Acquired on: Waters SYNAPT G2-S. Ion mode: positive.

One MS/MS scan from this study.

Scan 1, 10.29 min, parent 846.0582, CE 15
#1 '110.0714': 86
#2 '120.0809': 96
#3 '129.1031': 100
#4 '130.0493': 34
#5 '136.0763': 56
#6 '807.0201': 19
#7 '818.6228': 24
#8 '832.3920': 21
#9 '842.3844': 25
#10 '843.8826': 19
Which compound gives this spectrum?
By mass alone: 120.0809 C8H10N+. Often a marker: 120.0809 (phenylalanine immonium); isomers are possible. Formula: undetermined. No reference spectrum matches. The spectrum may be mixed.
